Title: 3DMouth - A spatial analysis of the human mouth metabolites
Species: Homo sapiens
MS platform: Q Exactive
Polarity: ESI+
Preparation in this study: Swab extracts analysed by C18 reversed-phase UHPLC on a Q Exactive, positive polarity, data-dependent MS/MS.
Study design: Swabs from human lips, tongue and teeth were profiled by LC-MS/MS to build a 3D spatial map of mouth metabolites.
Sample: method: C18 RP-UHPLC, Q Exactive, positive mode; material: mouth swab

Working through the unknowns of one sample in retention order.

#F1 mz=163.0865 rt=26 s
163.086 / 100 precursor, 147.055 / 38 C8H7N2O+ (CH4 lost), 128.951 / 23, 146.963 / 17, 119.061 / 16 C7H7N2+ (C2H4O lost), 122.084 / 11, 121.078 / 9 C7H9N2+ (C2H2O lost), 123.093 / 7, 84.961 / 6, 90.949 / 6, 118.969 / 6, 87.045 / 5, 119.977 / 5, 150.016 / 4, 123.946 / 3, 103.076 / 3, 125.962 / 2, 113.965 / 2, 121.069 / 2, 116.953 / 2, 124.077 / 2 C7H10NO+ (C2HN lost), 89.061 / 2
ID: C9H11N2O+; most likely C9H10N2O as [M+H]+. No structure assigned. Confidence 0.84.

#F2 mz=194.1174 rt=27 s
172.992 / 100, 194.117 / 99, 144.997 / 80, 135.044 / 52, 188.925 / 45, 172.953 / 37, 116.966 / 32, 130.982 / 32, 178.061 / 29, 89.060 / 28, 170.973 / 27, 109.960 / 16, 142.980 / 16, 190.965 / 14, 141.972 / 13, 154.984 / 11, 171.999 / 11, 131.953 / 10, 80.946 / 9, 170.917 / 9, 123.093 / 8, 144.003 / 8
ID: Ion formula probably C11H16NO2+. Much of the strong signal is not assigned to this ion.

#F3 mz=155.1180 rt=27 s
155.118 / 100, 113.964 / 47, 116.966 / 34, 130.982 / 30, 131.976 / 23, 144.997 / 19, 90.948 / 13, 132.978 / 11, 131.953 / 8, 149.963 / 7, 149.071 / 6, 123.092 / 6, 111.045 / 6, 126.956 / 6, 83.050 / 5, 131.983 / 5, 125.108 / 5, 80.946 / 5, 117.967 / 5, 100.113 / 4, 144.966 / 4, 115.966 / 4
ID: C8H15N2O+; most likely C8H14N2O as [M+H]+. No structure assigned. Much of the strong signal is not assigned to this ion.

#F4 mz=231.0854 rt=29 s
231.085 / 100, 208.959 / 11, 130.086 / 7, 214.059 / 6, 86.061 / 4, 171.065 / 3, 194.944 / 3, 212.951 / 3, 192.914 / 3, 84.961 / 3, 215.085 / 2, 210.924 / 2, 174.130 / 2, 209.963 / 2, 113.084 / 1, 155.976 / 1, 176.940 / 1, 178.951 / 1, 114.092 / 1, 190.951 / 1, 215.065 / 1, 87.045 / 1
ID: Ion formula probably C9H12N4NaO2+. Another ion of the same compound would help confirm this.

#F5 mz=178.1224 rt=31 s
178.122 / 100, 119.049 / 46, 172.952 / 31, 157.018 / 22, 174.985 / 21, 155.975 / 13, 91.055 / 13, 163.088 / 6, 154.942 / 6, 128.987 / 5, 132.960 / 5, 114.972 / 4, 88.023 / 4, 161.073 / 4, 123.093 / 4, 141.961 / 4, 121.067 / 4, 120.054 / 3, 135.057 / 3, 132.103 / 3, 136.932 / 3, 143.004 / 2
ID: The ion is C11H16NO+. A better scan would help confirm this.

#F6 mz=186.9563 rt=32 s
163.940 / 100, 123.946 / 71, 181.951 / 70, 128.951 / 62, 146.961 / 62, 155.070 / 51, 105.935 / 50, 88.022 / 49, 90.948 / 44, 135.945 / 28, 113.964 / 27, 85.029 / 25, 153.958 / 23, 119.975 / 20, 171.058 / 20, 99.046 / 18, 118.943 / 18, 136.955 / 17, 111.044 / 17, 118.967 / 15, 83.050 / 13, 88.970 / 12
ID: Reads as inorganic or metal-containing ion. Confidence 0.80.

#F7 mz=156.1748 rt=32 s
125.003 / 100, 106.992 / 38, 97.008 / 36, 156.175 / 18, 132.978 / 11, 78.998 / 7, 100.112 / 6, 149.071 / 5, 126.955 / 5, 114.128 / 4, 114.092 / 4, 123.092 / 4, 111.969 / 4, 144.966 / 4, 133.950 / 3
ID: The ion is C10H22N+. Much of the strong signal is not assigned to this ion.

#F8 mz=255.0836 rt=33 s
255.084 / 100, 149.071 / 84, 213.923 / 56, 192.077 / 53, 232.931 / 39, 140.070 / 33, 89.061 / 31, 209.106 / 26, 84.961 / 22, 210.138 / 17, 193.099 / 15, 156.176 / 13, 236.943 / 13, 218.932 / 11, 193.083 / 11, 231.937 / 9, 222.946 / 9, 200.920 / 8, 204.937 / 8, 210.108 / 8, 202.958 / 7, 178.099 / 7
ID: Ion formula probably C10H16NaO6+. Another ion of the same compound would help confirm this. Much of the strong signal is not assigned to this ion.
